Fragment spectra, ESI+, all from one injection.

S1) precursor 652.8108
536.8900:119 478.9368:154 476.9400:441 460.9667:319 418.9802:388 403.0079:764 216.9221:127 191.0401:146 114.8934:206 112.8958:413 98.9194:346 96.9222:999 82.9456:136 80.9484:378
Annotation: Reads as inorganic or metal-containing ion. Retention 18 s.

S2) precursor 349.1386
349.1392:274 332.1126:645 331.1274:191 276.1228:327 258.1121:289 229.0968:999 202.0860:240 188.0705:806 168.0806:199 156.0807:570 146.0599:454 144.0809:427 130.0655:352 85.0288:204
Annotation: Likely formula C17H20N2O6 ([M+H]+, ion C17H21N2O6+). Retention 42 s.
Peaks: m/z 85.0288 C4H5O2+; m/z 130.0655 C9H8N+; m/z 144.0809 C10H10N+; m/z 146.0599 C9H8NO+; m/z 156.0807 C11H10N+ (C6H11NO6 lost); m/z 168.0806 C12H10N+ (C5H11NO6 lost); m/z 188.0705 C11H10NO2+ (C6H11NO4 lost); m/z 202.0860 C12H12NO2+ (C5H9NO4 lost); m/z 229.0968 C13H13N2O2+ (C4H8O4 lost); m/z 258.1121 C15H16NO3+ (C2H5NO3 lost); m/z 276.1228 C15H18NO4+ (C2H3NO2 lost); m/z 332.1126 C17H18NO6+ (NH3 lost); m/z 349.1392 precursor

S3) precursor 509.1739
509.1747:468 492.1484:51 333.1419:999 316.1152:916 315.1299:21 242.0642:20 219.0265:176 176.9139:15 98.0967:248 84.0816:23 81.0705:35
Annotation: Losses from the precursor: C6H8O6 to 333.1419. Tentative formulas, best first: C27H29N2O6S+, score 0.71. If C27H29N2O6S+: fragments: 492.1484 C27H26NO6S+, 333.1419 C21H21N2S+, 316.1152 C21H18NS+, 98.0967 C6H12N+. Retention 139 s.

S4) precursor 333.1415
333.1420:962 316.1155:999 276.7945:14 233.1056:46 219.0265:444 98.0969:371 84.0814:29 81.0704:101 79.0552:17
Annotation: [M+H]+ of C15H19F3N2O3; best candidate, uncertain: Flecainide meta-O-dealkylated, O=C(NCC1CCCCN1)c1cc(O)ccc1OCC(F)(F)F. Likely class: Benzene and substituted derivatives. Retention 167 s.
Peaks: m/z 81.0704 C6H9+; m/z 98.0969 C6H12N+; m/z 219.0265 C9H6F3O3+ (C6H14N2 lost); m/z 316.1155 C15H17F3NO3+ (NH3 lost); m/z 333.1420 precursor
Chance of each structure for C15H19F3N2O3 [M+H]+: 69% Flecainide meta-O-dealkylated, O=C(NCC1CCCCN1)c1cc(O)ccc1OCC(F)(F)F; 31% not listed

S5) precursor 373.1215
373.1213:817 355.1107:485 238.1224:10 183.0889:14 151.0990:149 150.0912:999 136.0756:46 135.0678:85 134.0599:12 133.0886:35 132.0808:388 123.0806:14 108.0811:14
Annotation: Likely Hydroxypioglitazone, CC(O)c1ccc(CCOc2ccc(CC3SC(=O)NC3=O)cc2)nc1 (C19H20N2O4S, [M+H]+). Likely class: Phenol ethers. Retention 180 s.
Peaks: m/z 132.0808 C9H10N+; m/z 136.0756 C8H10NO+ (*Cc1ccc(C(C)O)cn1); m/z 150.0912 C9H12NO+ (*CCc1ccc(C(C)O)cn1); m/z 151.0990 C9H13NO+•; m/z 355.1107 C19H19N2O3S+ (H2O lost); m/z 373.1213 precursor
Chance of each structure for C19H20N2O4S [M+H]+: 84% Hydroxypioglitazone, CC(O)c1ccc(CCOc2ccc(CC3SC(=O)NC3=O)cc2)nc1; 6% CCc1ccc(C(O)COc2ccc(CC3SC(=O)NC3=O)cc2)nc1; 10% not listed

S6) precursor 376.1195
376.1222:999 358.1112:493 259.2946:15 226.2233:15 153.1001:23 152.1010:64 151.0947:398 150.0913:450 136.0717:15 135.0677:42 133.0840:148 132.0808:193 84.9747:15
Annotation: Losses from the precursor: H2O to 358.1112. Low-mass fragments fit 150.0913 C9H12NO+, 132.0808 C9H10N+. Retention 182 s.

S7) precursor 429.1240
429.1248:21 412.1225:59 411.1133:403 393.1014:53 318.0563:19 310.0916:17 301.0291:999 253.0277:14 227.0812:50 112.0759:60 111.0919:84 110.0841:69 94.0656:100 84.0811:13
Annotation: Tentative composition C17H19F6N2O4+. Retention 266 s.
Peaks: m/z 111.0919 C6H11N2+; m/z 112.0759 C6H10NO+; m/z 227.0812 C13H11N2O2+; m/z 411.1133 C17H17F6N2O3+ (H2O lost); m/z 429.1248 precursor

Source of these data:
Organism or sample type: Homo sapiens
Acquired on: Q Exactive
Sample: clinical group: healthy; material: blood plasma; method: C18 reverse phase, positive mode, Q Exactive; extract: methanol-water (4:1)
Title: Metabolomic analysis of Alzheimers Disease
Keywords: Alzheimer's, Plasma, CSF
